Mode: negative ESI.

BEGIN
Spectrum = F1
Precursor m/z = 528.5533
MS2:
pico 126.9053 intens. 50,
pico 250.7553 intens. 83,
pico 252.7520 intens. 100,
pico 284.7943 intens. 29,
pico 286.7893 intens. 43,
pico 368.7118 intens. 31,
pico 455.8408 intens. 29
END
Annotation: Likely inorganic or metal-containing ion. (p = 0.80). It comes off at 6.0 min.

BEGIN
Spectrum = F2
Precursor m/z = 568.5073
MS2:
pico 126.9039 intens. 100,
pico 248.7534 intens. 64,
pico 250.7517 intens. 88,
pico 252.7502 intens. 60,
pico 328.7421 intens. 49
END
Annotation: Likely inorganic or metal-containing ion. A better scan would help confirm this. (p = 0.78). It comes off at 6.0 min.

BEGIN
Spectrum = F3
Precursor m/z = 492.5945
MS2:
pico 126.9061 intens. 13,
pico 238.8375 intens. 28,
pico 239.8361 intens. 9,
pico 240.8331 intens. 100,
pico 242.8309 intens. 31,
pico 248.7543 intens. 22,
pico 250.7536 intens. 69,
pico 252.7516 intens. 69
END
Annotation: Likely inorganic or metal-containing ion. (p = 0.80). It comes off at 5.6 min.

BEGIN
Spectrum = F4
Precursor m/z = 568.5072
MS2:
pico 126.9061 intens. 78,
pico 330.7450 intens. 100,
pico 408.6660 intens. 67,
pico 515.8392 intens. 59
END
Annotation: Likely inorganic or metal-containing ion. A better scan would help confirm this. (p = 0.78). It comes off at 6.0 min.

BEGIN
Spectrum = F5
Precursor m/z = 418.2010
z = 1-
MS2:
pico 118.0406 intens. 39 C6H4N3-,
pico 163.0887 intens. 40 C9H11N2O-,
pico 175.0675 intens. 28,
pico 190.0842 intens. 23 C7H8N7-,
pico 190.0985 intens. 100 C10H12N3O-,
pico 252.7521 intens. 30,
pico 254.7485 intens. 33,
pico 310.1322 intens. 41 C16H16N5O2-,
pico 418.1995 intens. 92 precursor
END
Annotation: C22H24N7O2-; most likely C22H25N7O2 as [M-H]-. No structure assigned. (p = 0.71). It comes off at 5.4 min.

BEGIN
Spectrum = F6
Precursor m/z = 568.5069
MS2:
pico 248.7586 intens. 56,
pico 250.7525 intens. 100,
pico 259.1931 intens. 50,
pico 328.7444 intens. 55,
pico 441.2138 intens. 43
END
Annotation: Likely inorganic or metal-containing ion. A better scan would help confirm this. (p = 0.78). It comes off at 6.0 min.

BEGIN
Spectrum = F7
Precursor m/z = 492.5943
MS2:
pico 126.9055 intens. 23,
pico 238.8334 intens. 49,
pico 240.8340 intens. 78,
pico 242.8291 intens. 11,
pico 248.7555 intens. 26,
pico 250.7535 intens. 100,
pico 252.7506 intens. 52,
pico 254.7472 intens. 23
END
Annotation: Likely inorganic or metal-containing ion. (p = 0.80). It comes off at 5.7 min.

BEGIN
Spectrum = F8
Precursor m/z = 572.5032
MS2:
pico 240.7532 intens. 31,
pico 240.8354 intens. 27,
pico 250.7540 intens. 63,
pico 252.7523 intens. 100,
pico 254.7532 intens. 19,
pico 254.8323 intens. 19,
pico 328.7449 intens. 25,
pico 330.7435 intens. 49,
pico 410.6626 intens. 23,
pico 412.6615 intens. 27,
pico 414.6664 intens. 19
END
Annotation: Likely inorganic or metal-containing ion. A better scan would help confirm this. (p = 0.78). It comes off at 6.0 min.

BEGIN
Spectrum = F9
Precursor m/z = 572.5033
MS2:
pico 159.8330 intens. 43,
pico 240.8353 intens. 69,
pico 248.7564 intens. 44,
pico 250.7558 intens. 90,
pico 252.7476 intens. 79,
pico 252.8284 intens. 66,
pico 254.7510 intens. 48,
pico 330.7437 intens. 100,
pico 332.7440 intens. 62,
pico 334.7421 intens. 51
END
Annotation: Likely inorganic or metal-containing ion. (p = 0.80). It comes off at 6.0 min.

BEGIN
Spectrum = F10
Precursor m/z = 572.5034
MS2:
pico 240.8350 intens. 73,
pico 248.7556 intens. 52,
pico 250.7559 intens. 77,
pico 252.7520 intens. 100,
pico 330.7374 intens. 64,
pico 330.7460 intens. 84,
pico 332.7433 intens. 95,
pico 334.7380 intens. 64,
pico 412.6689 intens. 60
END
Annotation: Likely inorganic or metal-containing ion. (p = 0.80). It comes off at 5.9 min.

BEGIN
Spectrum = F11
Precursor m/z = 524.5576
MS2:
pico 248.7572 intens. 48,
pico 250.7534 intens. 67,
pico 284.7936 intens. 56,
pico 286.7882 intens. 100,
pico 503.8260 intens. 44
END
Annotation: Likely inorganic or metal-containing ion. (p = 0.80). It comes off at 6.0 min.

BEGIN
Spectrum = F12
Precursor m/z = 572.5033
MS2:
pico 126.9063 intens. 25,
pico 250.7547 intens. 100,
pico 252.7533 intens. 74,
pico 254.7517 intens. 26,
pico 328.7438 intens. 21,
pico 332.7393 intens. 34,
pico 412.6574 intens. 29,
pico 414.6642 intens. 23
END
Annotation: Likely inorganic or metal-containing ion. (p = 0.80). It comes off at 6.0 min.

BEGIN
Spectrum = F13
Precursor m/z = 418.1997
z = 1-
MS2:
pico 163.0880 intens. 71 C9H11N2O-,
pico 174.0637 intens. 17,
pico 189.0910 intens. 14 C10H11N3O-•,
pico 190.0988 intens. 100 C10H12N3O-,
pico 201.1180 intens. 13,
pico 310.1272 intens. 15,
pico 323.1619 intens. 12 C17H19N6O- (C5H5NO lost),
pico 418.1986 intens. 64 precursor
END
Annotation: C22H24N7O2-; most likely C22H25N7O2 as [M-H]-. No structure assigned. (p = 0.73). It comes off at 5.4 min.

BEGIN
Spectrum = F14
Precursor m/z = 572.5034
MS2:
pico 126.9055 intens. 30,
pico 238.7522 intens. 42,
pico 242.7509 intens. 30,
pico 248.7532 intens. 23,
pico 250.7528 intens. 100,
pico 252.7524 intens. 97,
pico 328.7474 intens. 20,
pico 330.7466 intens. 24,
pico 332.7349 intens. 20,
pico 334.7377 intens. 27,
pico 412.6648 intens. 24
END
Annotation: Likely inorganic or metal-containing ion. (p = 0.80). It comes off at 6.0 min.

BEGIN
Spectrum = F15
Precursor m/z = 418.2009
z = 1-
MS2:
pico 110.0234 intens. 11,
pico 163.0867 intens. 11 C7H9N5-•,
pico 174.0686 intens. 13 C11H10O2-•,
pico 190.0984 intens. 100 C10H12N3O-,
pico 218.0928 intens. 11 C11H12N3O2-,
pico 252.0902 intens. 19,
pico 252.7521 intens. 15,
pico 254.7488 intens. 29,
pico 310.1288 intens. 18,
pico 344.8191 intens. 14,
pico 347.1633 intens. 13 C19H19N6O- (C3H5NO lost),
pico 418.2036 intens. 28 precursor
END
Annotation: Ion formula probably C22H24N7O2-. A better scan would help confirm this. (p = 0.83). It comes off at 5.4 min.
Possible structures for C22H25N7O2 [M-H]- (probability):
Cn1cc(-c2[nH]c3cc(NC(=O)C(N)C4CCCCC4)cc4c3c2C=NNC4=O)cn1 24%
Cc1n[nH]c(C)c1Cc1c(C(=O)N2CCC(c3ccnc4ccnn34)CC2)noc1C 3%
none of these 73%

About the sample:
Source: Asparagopsis taxiformis
Acquired on: Bruker timsTOF
Study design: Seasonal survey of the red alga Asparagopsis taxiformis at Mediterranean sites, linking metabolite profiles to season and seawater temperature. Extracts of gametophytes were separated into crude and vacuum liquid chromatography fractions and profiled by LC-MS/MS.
Sampling year: 2023
Time: Winter
Material: gametophyte thalli
Extract: crude extract
This injection: month: 2
Dataset: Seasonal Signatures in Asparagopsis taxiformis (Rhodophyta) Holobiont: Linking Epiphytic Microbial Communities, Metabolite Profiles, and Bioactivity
